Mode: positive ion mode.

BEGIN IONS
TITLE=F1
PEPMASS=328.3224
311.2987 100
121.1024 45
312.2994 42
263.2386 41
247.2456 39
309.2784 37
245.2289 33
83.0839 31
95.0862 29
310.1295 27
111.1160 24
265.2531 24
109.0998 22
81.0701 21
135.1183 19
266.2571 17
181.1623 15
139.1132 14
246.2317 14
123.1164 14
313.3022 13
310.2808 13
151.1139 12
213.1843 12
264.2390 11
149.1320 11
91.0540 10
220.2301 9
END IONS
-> Tentative composition C20H42NO2+. Retention time: 48 s.
Fragment ions: 81.0701 C6H9+; 91.0540 C7H7+; 95.0862 C7H11+; 111.1160 C8H15+; 121.1024 C9H13+; 123.1164 C9H15+; 135.1183 C10H15+ loss of C10H27NO2; 139.1132 C9H15O+ loss of C11H27NO; 149.1320 C11H17+ loss of C9H25NO2; 151.1139 C10H15O+ loss of C10H27NO; 213.1843 C13H25O2+ loss of C7H17N; 247.2456 C18H31+ loss of C2H11NO2; 265.2531 C18H33O+ loss of C2H9NO; 311.2987 C20H39O2+ loss of NH3
Candidates for C20H38O2 [M+NH4]+, with the chance of each: oleyl acetate, CCCCCCCCC=CCCCCCCCCOC(C)=O 0.12; Vaccenyl acetate, CCCCCCC=CCCCCCCCCCCOC(C)=O 0.07; 13E-Octadecenyl acetate, CCCCC=CCCCCCCCCCCCCOC(C)=O 0.06; [(Z)-octadec-14-enyl] acetate, CCCC=CCCCCCCCCCCCCCOC(C)=O 0.04; something else 0.71

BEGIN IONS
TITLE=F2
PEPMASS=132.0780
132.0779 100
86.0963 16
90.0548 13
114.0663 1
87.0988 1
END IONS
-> Ion formula C4H10N3O2+; adduct and structure open. Retention time: 18 s.

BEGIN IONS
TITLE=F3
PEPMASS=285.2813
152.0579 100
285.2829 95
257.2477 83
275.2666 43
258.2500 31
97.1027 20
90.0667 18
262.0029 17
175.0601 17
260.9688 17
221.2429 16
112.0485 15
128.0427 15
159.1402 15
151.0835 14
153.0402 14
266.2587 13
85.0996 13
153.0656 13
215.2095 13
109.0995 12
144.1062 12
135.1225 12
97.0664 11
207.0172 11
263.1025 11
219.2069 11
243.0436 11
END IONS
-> Tentative composition C18H37O2+. A better scan would help confirm this. Some main peaks are unassigned, so the spectrum may be mixed. Retention time: 45 s.

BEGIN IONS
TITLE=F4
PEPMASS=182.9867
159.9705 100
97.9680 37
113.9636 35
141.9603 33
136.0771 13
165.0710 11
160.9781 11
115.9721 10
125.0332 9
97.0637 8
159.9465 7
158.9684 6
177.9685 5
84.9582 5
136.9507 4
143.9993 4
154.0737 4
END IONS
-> Likely inorganic or metal-containing ion. Retention time: 53 s.

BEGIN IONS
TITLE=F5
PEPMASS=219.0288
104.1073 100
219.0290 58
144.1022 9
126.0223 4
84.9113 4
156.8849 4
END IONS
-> Likely inorganic or metal-containing ion. A better scan would help confirm this. Retention time: 16 s.

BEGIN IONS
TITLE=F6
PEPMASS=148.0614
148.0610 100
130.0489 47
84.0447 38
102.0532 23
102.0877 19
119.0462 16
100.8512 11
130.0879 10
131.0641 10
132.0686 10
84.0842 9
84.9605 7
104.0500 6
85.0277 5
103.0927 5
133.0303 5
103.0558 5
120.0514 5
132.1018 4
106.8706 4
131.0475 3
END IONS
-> Ion formula C5H10NO4+; adduct and structure open. A better scan would help confirm this. Retention time: 33 s.

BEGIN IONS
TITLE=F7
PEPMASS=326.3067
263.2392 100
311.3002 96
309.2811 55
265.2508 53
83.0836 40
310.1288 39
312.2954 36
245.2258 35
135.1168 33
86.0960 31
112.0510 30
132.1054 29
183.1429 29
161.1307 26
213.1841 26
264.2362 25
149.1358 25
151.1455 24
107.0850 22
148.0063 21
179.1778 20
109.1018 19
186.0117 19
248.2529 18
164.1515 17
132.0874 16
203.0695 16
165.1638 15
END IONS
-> Tentative composition C20H40NO2+. Some main peaks are unassigned, so the spectrum may be mixed. Retention time: 25 s.

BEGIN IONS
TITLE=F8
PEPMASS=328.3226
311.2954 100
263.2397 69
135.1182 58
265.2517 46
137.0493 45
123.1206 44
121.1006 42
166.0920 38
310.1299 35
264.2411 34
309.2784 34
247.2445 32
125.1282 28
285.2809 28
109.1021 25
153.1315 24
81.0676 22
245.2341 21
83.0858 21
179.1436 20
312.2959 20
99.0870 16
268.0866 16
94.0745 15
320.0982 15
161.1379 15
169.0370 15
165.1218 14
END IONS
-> Tentative composition C20H42NO2+. Some main peaks are unassigned, so the spectrum may be mixed. Retention time: 27 s.

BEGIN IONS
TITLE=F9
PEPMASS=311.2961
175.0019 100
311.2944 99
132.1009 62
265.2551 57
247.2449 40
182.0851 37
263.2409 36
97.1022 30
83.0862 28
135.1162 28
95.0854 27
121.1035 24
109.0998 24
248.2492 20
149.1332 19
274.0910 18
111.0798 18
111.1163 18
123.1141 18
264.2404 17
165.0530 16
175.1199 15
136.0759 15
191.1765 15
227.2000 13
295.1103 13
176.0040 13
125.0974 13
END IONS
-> Ion formula C20H39O2+; adduct and structure open. Retention time: 25 s.

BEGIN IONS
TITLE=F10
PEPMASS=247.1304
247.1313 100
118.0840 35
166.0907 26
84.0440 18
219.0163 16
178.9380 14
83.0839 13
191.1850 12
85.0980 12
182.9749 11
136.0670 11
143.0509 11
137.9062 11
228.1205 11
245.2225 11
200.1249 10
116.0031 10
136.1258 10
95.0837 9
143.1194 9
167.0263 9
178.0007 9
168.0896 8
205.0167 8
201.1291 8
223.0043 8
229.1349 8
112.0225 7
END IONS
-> Tentative composition C10H19N2O5+. A better scan would help confirm this. Retention time: 57 s.

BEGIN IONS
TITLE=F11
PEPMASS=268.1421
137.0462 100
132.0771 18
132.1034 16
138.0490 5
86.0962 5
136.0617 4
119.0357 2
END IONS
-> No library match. No formula scored well. Small ions: 86.0962 C5H12N+. Retention time: 21 s.

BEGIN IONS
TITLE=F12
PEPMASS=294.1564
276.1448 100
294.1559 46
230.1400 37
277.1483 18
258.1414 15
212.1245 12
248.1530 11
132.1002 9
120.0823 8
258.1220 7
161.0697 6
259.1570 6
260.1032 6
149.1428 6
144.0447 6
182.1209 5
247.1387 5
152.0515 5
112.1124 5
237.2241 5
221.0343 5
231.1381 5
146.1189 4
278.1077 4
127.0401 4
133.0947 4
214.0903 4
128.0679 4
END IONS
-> C12H24NO7+; most likely C12H23NO7 as [M+H]+. No structure assigned. Retention time: 44 s.
Fragment ions: 112.1124 C7H14N+ loss of C5H10O7; 120.0823 C8H10N+ loss of C4H14O7; 127.0401 C6H7O3+ loss of C6H17NO4; 144.0447 C9H6NO+ loss of C3H18O6; 146.1189 C7H16NO2+ loss of C5H8O5; 152.0515 C11H6N+ loss of CH18O7; 230.1400 C11H20NO4+ loss of CH2O2 + H2O; 248.1530 C11H22NO5+ loss of CH2O2; 276.1448 C12H22NO6+ loss of H2O; 294.1559 precursor

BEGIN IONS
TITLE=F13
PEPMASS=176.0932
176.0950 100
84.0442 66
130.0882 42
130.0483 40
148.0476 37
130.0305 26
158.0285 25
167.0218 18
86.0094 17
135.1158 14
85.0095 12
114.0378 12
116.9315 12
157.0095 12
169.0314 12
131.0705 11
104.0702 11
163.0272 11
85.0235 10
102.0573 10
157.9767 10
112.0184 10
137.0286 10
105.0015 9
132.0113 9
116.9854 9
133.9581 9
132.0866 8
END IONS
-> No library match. No formula scored well. Precursor loses CH3NO to 131.0705, CH2O2 to 130.0882. Small ions: 104.0702 C4H10NO2+, 102.0573 C4H8NO2+. Retention time: 40 s.

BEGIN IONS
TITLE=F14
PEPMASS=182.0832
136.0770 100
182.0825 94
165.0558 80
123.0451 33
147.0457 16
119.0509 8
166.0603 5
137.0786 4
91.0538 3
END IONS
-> Likely Tyrosine, NC(Cc1ccc(O)cc1)C(=O)O (C9H11NO3, [M+H]+). Class: Carboxylic acids and derivatives. Retention time: 21 s.
Fragment ions: 119.0509 C8H7O+ loss of CH5NO2; 123.0451 C7H7O2+ loss of C2H5NO; 136.0770 C8H10NO+ tyrosine immonium; 147.0457 C9H7O2+ loss of H2O + NH3; 165.0558 C9H9O3+ loss of NH3; 182.0825 precursor
Candidates for C9H11NO3 [M+H]+, with the chance of each: Tyrosine, NC(Cc1ccc(O)cc1)C(=O)O 0.90; something else 0.10

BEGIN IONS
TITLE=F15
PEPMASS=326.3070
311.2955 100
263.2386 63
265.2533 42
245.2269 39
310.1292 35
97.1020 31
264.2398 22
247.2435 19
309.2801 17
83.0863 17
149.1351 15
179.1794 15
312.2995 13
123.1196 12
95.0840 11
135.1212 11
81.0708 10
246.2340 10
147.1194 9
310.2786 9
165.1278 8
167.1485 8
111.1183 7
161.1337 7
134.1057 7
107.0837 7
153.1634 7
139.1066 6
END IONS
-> Ion formula C20H40NO2+; adduct and structure open. Retention time: 49 s.
Fragment ions: 81.0708 C6H9+; 83.0863 C6H11+; 97.1020 C7H13+; 111.1183 C8H15+; 147.1194 C11H15+ loss of C9H25NO2; 149.1351 C11H17+ loss of C9H23NO2; 153.1634 C11H21+ loss of C9H19NO2; 161.1337 C12H17+ loss of C8H23NO2; 165.1278 C11H17O+ loss of C9H23NO; 179.1794 C13H23+ loss of C7H17NO2; 245.2269 C18H29+ loss of C2H11NO2; 247.2435 C18H31+ loss of C2H9NO2; 263.2386 C18H31O+ loss of C2H9NO; 265.2533 C18H33O+ loss of C2H7NO; 309.2801 C20H37O2+ loss of NH3; 310.2786 C19H36NO2+ loss of CH4

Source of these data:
Sample origin: Mus musculus
MS platform: maXis
Extract: ethanol-water (9:1)
Method: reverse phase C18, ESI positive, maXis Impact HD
Antibiotics: none
Health: CD8KO
Time: 11 months
Material: feces
Genotype: Cd8a knockout
Strain: C57Bl/6
Treatment: normal chow diet
Study: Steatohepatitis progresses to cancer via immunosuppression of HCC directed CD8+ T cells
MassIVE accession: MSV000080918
